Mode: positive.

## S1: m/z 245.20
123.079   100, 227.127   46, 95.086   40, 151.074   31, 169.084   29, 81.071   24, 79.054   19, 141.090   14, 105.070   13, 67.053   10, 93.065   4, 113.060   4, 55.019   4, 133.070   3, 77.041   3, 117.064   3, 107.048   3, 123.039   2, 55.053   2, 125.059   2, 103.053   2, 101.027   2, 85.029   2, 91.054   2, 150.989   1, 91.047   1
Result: Likely inorganic or metal-containing ion. This scan alone may not settle the call. Confidence 0.78. Retention 342 s.

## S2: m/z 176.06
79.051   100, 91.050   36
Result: Likely inorganic or metal-containing ion. This scan alone may not settle the call. Confidence 0.78. Retention 335 s.

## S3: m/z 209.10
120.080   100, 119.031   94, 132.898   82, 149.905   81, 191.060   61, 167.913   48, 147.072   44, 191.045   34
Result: Likely inorganic or metal-containing ion. This scan alone may not settle the call. Confidence 0.78. Retention 335 s.

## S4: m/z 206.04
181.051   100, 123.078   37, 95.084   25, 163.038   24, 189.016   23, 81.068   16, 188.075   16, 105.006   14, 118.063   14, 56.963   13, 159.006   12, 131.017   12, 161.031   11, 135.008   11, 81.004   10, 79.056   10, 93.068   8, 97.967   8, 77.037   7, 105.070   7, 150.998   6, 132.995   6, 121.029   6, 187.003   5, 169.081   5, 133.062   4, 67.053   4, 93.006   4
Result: No formula scored well. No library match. Retention 333 s.

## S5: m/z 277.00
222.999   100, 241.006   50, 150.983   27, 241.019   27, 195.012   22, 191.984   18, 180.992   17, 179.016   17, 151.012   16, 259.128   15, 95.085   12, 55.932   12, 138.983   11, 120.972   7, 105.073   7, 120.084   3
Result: Likely inorganic or metal-containing ion. This scan alone may not settle the call. Confidence 0.78. Retention 334 s.

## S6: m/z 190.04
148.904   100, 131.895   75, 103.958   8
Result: Likely inorganic or metal-containing ion. This scan alone may not settle the call. Confidence 0.78. Retention 331 s.

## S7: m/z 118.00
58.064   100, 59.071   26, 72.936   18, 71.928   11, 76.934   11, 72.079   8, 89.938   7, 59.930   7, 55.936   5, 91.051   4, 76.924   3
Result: Likely inorganic or metal-containing ion. This scan alone may not settle the call. Confidence 0.78. Retention 344 s.

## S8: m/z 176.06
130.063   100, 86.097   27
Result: Likely inorganic or metal-containing ion. This scan alone may not settle the call. Confidence 0.78. Retention 342 s.

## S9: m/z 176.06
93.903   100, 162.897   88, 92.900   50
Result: Likely inorganic or metal-containing ion. This scan alone may not settle the call. Confidence 0.78. Retention 326 s.

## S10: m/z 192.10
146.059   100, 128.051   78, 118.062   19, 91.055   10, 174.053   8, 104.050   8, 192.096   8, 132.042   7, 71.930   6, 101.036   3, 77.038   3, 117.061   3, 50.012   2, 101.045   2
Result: Likely inorganic or metal-containing ion. This scan alone may not settle the call. Confidence 0.78. The spectrum may be mixed. Retention 329 s.

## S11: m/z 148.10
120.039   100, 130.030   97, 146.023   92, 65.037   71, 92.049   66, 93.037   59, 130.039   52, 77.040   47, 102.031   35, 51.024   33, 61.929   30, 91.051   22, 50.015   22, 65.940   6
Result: Likely inorganic or metal-containing ion. This scan alone may not settle the call. Confidence 0.78. Retention 331 s.

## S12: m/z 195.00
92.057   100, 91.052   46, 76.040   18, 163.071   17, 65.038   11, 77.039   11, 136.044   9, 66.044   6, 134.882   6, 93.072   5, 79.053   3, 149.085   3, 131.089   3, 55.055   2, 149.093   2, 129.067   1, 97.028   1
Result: No formula scored well. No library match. Retention 330 s.

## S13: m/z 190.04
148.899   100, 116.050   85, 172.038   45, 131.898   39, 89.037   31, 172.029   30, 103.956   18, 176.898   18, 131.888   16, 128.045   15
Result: Likely inorganic or metal-containing ion. This scan alone may not settle the call. Confidence 0.78. Retention 338 s.

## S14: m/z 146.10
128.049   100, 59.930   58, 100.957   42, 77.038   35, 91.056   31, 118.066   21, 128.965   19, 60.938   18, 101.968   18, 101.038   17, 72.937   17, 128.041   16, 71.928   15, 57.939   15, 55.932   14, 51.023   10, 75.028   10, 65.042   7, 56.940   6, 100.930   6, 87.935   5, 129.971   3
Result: Likely inorganic or metal-containing ion. This scan alone may not settle the call. Confidence 0.78. Retention 329 s.

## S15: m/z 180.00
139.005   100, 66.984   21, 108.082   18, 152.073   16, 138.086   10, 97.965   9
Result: Probably not a sample metabolite as such: calcium adduct ion, CaC6H8N2S+. Confidence 0.56. Retention 335 s.

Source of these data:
Organism: Mus musculus
Instrument: ABI Sciex 5600 TripleTOF
Preparation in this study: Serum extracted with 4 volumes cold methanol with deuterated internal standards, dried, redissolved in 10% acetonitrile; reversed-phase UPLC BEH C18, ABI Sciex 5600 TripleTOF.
Material: serum
Treatment: untreated control
Genotype: wild type
Sample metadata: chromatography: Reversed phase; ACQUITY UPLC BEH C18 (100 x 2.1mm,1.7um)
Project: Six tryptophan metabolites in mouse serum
